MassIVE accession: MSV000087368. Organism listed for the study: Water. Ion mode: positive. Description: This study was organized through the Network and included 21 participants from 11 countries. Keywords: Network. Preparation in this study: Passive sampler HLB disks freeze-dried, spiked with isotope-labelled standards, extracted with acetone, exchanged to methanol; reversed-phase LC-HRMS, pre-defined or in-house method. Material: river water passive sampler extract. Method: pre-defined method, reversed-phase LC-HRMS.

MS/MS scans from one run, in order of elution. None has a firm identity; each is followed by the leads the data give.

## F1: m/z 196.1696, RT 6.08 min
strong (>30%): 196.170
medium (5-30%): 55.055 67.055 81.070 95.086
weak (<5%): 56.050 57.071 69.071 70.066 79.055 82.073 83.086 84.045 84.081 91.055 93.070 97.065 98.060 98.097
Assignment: Ion C12H22NO+, likely [M+H]+ of C12H21NO; structure open. (p = 0.75).
Ranked candidates for C12H21NO [M+H]+: 5-[(E)-oct-1-enyl]pyrrolidin-2-one, CCCCCCC=CC1CCC(=O)N1 0.17; none of these 0.83
Fragment ions: m/z 55.055 C4H7+; m/z 56.050 C3H6N+; m/z 57.071 C4H9+; m/z 67.055 C5H7+; m/z 69.071 C5H9+; m/z 70.066 C4H8N+; m/z 79.055 C6H7+; m/z 81.070 C6H9+; m/z 83.086 C6H11+; m/z 84.045 C4H6NO+; m/z 84.081 C5H10N+; m/z 91.055 C7H7+; m/z 93.070 C7H9+; m/z 95.086 C7H11+; m/z 97.065 C6H9O+; m/z 98.060 C5H8NO+; m/z 98.097 C6H12N+; m/z 196.170 precursor

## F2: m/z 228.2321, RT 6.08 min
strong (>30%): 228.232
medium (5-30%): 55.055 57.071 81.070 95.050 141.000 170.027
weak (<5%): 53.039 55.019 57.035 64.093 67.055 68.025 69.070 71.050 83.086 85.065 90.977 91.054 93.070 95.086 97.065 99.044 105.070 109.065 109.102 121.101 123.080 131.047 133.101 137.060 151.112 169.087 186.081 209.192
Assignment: Best ion formula, uncertain: C14H30NO+. (p = 0.87).
Fragment ions: m/z 53.039 C4H5+; m/z 55.019 C3H3O+; m/z 55.055 C4H7+; m/z 57.035 C3H5O+; m/z 57.071 C4H9+; m/z 67.055 C5H7+; m/z 69.070 C5H9+; m/z 71.050 C4H7O+; m/z 81.070 C6H9+; m/z 83.086 C6H11+; m/z 85.065 C5H9O+; m/z 93.070 C7H9+; m/z 95.086 C7H11+; m/z 97.065 C6H9O+; m/z 109.102 C8H13+; m/z 121.101 C9H13+; m/z 228.232 precursor

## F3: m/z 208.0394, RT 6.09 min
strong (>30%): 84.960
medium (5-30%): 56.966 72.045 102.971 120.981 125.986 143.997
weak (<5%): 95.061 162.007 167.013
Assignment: Likely inorganic or metal-containing ion. (p = 0.80)

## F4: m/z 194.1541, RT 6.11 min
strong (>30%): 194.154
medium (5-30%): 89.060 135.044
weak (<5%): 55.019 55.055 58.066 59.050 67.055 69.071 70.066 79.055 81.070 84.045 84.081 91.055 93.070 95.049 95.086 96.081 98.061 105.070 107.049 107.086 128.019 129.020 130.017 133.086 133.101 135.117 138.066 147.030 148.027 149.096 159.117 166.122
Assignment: Best ion formula, uncertain: C12H20NO+. The call may need more than this one scan. (p = 0.83).
Ranked candidates for C12H19NO [M+H]+: 1-azatricyclo[7.3.1.05,13]tridecan-2-one, O=C1CCC2CCCC3CCCN1C32 0.12; none of these 0.88
Fragment ions: m/z 55.019 C3H3O+; m/z 55.055 C4H7+; m/z 58.066 C3H8N+; m/z 59.050 C3H7O+; m/z 67.055 C5H7+; m/z 69.071 C5H9+; m/z 70.066 C4H8N+; m/z 79.055 C6H7+; m/z 81.070 C6H9+; m/z 84.045 C4H6NO+; m/z 84.081 C5H10N+; m/z 91.055 C7H7+; m/z 93.070 C7H9+; m/z 95.049 C6H7O+; m/z 95.086 C7H11+; m/z 96.081 C6H10N+; m/z 98.061 C5H8NO+; m/z 105.070 C8H9+; m/z 107.049 C7H7O+; m/z 107.086 C8H11+; m/z 133.101 C10H13+; m/z 135.117 C10H15+; m/z 149.096 C10H13O+; m/z 159.117 C12H15+; m/z 166.122 C10H16NO+; m/z 194.154 precursor

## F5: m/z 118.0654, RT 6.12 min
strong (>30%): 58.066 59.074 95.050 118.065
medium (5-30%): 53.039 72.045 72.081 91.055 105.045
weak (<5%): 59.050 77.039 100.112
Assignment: The ion is C8H8N+.

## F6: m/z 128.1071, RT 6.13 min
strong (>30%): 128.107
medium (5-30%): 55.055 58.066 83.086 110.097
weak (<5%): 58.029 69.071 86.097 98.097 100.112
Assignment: Ion C7H14NO+, likely [M+H]+ of C7H13NO; structure open. (p = 0.88).
Ranked candidates for C7H13NO [M+H]+: azepane-1-carbaldehyde, O=CN1CCCCCC1 0.07; azocan-2-one, O=C1CCCCCCN1 0.03; none of these 0.90
Fragment ions: m/z 55.055 C4H7+; m/z 58.029 C2H4NO+; m/z 58.066 C3H8N+; m/z 69.071 C5H9+; m/z 83.086 C6H11+; m/z 86.097 C5H12N+; m/z 98.097 C6H12N+; m/z 100.112 C6H14N+; m/z 110.097 C7H12N+; m/z 128.107 precursor

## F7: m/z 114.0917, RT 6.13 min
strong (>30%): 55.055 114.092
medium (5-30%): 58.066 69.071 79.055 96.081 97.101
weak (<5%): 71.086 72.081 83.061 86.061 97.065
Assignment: [M+H]+ of C6H11NO, probably Caprolactam, OC1=NCCCCC1. (p = 0.79).
Ranked candidates for C6H11NO [M+H]+: Caprolactam, OC1=NCCCCC1 0.79; none of these 0.21
Fragment ions: m/z 55.055 C4H7+; m/z 58.066 C3H8N+; m/z 69.071 C5H9+; m/z 79.055 C6H7+; m/z 86.061 C4H8NO+; m/z 96.081 C6H10N+; m/z 97.065 C6H9O+; m/z 114.092 precursor

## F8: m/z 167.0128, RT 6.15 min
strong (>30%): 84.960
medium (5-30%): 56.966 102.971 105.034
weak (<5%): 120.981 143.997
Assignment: Likely inorganic or metal-containing ion. (p = 0.80)

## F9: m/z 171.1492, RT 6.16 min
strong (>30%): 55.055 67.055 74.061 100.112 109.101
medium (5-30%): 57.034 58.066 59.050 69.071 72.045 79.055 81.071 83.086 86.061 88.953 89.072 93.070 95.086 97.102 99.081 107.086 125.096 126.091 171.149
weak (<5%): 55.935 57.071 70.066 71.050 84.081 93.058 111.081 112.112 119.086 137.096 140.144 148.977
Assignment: Ion C9H19N2O+, likely [M+H]+ of C9H18N2O; structure open. (p = 0.76).
Fragment ions: m/z 55.055 C4H7+; m/z 57.034 C3H5O+; m/z 58.066 C3H8N+; m/z 59.050 C3H7O+; m/z 67.055 C5H7+; m/z 69.071 C5H9+; m/z 72.045 C3H6NO+; m/z 74.061 C3H8NO+; m/z 79.055 C6H7+; m/z 81.071 C6H9+; m/z 83.086 C6H11+; m/z 86.061 C4H8NO+; m/z 89.072 C3H9N2O+; m/z 93.070 C7H9+; m/z 95.086 C7H11+; m/z 97.102 C7H13+; m/z 99.081 C6H11O+; m/z 100.112 C6H14N+; m/z 107.086 C8H11+; m/z 109.101 C8H13+; m/z 125.096 C8H13O+; m/z 126.091 C7H12NO+; m/z 171.149 precursor

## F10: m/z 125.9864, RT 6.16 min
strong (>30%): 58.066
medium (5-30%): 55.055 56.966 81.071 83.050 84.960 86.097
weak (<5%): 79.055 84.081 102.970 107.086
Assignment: Unassigned.

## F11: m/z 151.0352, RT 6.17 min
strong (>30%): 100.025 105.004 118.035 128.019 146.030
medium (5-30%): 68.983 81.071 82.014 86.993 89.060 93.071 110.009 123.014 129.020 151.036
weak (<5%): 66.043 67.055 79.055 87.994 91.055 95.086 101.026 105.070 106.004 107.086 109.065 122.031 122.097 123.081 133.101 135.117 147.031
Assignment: Probably not a sample metabolite as such: magnesium adduct ion, MgC5H7N2O2+. (p = 0.79)

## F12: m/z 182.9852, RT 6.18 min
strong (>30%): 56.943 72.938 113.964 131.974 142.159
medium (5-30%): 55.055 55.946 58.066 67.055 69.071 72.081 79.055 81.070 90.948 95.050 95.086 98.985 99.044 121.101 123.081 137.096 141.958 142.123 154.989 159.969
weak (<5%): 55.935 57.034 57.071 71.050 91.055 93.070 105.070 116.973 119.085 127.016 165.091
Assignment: Not annotated.

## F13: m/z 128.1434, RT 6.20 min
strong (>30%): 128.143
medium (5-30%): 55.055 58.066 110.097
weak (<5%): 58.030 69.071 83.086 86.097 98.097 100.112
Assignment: Ion C8H18N+, likely [M+H]+ of C8H17N; structure open. (p = 0.85).
Ranked candidates for C8H17N [M+H]+: N-ethylhex-2-en-1-amine, CCCC=CCNCC 0.21; N-Ethyl-hexahydro-1H-azepine, CCN1CCCCCC1 0.05; N-Ethylcyclohexylamine, CCNC1CCCCC1 0.03; none of these 0.71
Fragment ions: m/z 55.055 C4H7+; m/z 58.066 C3H8N+; m/z 69.071 C5H9+; m/z 83.086 C6H11+; m/z 86.097 C5H12N+; m/z 98.097 C6H12N+; m/z 100.112 C6H14N+; m/z 128.143 precursor

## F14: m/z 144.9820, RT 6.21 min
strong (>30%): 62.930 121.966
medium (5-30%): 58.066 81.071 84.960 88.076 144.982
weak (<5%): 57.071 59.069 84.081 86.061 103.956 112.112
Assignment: Mass differences fit C2H4O2 to 84.960.

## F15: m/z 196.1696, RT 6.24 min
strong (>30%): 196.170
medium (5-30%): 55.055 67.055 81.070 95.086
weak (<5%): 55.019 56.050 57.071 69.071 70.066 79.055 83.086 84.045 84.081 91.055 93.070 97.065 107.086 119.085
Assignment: Ion C12H22NO+, likely [M+H]+ of C12H21NO; structure open. (p = 0.75).
Ranked candidates for C12H21NO [M+H]+: 5-[(E)-oct-1-enyl]pyrrolidin-2-one, CCCCCCC=CC1CCC(=O)N1 0.17; none of these 0.83
Fragment ions: m/z 55.019 C3H3O+; m/z 55.055 C4H7+; m/z 56.050 C3H6N+; m/z 57.071 C4H9+; m/z 67.055 C5H7+; m/z 69.071 C5H9+; m/z 70.066 C4H8N+; m/z 79.055 C6H7+; m/z 81.070 C6H9+; m/z 83.086 C6H11+; m/z 84.045 C4H6NO+; m/z 84.081 C5H10N+; m/z 91.055 C7H7+; m/z 93.070 C7H9+; m/z 95.086 C7H11+; m/z 97.065 C6H9O+; m/z 107.086 C8H11+; m/z 119.085 C9H11+; m/z 196.170 precursor

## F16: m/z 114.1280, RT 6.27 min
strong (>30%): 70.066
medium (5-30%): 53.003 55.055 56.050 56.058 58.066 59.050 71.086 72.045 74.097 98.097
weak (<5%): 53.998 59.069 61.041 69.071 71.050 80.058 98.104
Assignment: Best ion formula, uncertain: C7H16N+. (p = 0.67).
Fragment ions: m/z 55.055 C4H7+; m/z 56.050 C3H6N+; m/z 58.066 C3H8N+; m/z 70.066 C4H8N+; m/z 71.086 C5H11+; m/z 74.097 C4H12N+; m/z 98.097 C6H12N+
